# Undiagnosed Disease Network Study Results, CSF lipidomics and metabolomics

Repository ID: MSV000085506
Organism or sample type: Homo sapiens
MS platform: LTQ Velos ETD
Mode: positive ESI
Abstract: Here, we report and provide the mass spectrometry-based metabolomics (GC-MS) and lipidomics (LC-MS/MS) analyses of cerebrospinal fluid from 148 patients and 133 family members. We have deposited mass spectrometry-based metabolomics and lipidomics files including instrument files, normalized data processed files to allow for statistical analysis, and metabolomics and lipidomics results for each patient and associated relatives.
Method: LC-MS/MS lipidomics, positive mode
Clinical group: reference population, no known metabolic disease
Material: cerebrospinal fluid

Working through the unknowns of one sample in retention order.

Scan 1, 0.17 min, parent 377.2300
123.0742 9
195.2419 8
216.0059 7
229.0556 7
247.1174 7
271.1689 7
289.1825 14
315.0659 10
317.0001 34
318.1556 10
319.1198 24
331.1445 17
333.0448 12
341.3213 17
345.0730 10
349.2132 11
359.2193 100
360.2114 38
Tentative composition C20H34NaO5+.

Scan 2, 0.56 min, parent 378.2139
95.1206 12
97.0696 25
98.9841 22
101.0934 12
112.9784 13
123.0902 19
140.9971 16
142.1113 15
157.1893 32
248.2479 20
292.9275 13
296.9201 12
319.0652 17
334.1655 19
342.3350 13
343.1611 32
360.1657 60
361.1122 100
Tentative composition C17H32NO8+. A better scan would help confirm this.

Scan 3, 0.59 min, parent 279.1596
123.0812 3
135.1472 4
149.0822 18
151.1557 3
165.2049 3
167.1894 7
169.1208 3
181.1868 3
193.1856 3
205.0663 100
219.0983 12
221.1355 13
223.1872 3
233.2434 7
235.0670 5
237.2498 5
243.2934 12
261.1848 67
Composition C16H23O4+; not identified further. A better scan would help confirm this. Much of the strong signal is not assigned to this ion.

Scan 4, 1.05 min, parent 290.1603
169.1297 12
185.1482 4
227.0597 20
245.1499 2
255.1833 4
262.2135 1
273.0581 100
Composition C13H24NO6+; not identified further. A better scan would help confirm this. Much of the strong signal is not assigned to this ion.

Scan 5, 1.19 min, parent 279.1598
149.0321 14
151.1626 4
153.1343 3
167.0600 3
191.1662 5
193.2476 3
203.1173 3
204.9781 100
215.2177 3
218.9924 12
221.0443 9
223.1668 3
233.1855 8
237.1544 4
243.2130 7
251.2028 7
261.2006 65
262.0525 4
Composition C16H23O4+; not identified further. A better scan would help confirm this. Much of the strong signal is not assigned to this ion.

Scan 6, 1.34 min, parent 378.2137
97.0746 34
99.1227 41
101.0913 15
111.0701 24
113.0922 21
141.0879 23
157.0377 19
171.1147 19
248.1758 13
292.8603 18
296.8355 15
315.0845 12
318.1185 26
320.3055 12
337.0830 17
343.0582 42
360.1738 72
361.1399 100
Tentative composition C17H32NO8+. A better scan would help confirm this. Much of the strong signal is not assigned to this ion.

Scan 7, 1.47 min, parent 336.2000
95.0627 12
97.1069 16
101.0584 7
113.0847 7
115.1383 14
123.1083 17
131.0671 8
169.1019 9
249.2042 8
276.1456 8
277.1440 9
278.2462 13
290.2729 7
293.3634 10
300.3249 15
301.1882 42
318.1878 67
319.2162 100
No confident formula. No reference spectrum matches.

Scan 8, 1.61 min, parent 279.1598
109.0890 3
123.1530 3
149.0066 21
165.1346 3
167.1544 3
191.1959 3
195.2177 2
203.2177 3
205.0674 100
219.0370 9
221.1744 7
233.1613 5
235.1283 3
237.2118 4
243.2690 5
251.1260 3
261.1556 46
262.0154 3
Composition C16H23O4+; not identified further. A better scan would help confirm this. Much of the strong signal is not assigned to this ion.

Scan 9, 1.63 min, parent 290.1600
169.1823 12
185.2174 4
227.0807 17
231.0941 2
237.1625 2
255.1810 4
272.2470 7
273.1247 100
Composition C13H24NO6+; not identified further. A better scan would help confirm this. Much of the strong signal is not assigned to this ion.

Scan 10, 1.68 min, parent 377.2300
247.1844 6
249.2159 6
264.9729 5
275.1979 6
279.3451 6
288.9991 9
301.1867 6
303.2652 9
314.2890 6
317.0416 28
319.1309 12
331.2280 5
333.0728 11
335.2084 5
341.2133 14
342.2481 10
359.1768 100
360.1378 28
Tentative composition C20H34NaO5+. A better scan would help confirm this. Much of the strong signal is not assigned to this ion.

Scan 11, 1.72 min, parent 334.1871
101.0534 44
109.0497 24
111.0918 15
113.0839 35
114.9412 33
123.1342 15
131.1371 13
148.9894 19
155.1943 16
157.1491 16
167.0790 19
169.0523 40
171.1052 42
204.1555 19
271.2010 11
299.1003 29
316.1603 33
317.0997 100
Fragments with one fitting formula: 111.0918 C6H11N2+, 109.0497 C3H9O4+. No confident formula. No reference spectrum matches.

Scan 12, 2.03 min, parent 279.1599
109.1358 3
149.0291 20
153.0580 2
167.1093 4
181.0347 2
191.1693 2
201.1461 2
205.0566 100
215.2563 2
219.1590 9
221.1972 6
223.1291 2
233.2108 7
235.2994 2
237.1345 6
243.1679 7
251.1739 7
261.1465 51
Composition C16H23O4+; not identified further. A better scan would help confirm this. Much of the strong signal is not assigned to this ion.

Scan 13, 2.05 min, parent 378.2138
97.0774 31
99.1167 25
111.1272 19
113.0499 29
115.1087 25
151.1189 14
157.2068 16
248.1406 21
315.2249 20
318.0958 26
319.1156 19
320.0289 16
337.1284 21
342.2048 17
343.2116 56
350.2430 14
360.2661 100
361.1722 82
Tentative composition C17H32NO8+. A better scan would help confirm this.

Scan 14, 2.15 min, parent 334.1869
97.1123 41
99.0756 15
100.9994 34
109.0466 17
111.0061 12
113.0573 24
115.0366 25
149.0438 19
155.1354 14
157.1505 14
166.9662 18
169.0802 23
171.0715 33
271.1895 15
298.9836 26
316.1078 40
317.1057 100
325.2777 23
Composition C15H28NO7+; not identified further. A better scan would help confirm this. Much of the strong signal is not assigned to this ion.

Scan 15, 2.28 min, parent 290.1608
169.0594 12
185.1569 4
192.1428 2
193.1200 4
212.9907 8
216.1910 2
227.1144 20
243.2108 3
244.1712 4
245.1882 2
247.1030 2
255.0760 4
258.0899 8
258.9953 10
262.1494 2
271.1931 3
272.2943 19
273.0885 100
Tentative composition C13H24NO6+. A better scan would help confirm this. Much of the strong signal is not assigned to this ion.

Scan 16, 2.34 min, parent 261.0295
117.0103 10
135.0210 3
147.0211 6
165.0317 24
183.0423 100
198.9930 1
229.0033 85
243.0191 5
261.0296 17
Likely metal adduct ion. (p = 0.72)

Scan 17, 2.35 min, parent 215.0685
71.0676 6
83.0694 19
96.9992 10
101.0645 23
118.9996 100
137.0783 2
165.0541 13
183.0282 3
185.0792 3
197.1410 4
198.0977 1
Tentative composition C11H12NaO3+. A better scan would help confirm this. Much of the strong signal is not assigned to this ion.

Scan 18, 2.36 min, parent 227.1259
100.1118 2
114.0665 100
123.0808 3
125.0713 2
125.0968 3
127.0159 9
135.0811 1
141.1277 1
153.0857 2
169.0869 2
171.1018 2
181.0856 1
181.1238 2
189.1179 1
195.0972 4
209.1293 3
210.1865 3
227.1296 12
The ion at 114.0665 would be the monomer if this is a proton-bound dimer. Fragments with one fitting formula: 114.0665 C4H8N3O+. Ranked ion formulas (unconfirmed): C8H15N6O2+ (44% of fragment height). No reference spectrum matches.

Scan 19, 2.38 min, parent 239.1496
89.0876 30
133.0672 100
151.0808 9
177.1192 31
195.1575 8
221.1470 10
Composition C10H23O6+; not identified further. A better scan would help confirm this. Much of the strong signal is not assigned to this ion.

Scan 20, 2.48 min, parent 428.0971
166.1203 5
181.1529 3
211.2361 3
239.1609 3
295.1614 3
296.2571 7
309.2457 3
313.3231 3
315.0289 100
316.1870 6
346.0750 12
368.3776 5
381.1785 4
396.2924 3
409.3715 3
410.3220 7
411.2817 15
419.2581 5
Tentative composition C21H23BrN3O2+. A better scan would help confirm this. Much of the strong signal is not assigned to this ion.

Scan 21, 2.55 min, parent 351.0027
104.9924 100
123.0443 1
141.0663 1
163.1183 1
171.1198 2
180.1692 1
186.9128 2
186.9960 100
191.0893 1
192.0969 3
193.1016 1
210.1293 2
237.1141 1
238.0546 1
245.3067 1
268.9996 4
Reads as salt cluster ion (C8H12O8Na5+). (p = 0.97)

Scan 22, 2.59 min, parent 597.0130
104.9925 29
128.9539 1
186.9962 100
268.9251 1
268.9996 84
Reads as salt cluster ion (C14H21O14Na8+). (p = 0.94)

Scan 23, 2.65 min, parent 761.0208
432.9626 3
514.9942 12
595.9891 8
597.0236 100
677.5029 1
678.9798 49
Reads as salt cluster ion (C18H27O18Na10+). A better scan would help confirm this. (p = 0.84)

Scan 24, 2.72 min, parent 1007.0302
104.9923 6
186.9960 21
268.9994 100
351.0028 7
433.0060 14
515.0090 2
Reads as salt cluster ion (C24H36O24Na13+). (p = 0.54)

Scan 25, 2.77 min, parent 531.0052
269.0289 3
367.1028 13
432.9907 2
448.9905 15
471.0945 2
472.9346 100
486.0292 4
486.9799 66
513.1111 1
Likely inorganic or metal-containing ion. A better scan would help confirm this. (p = 0.78)
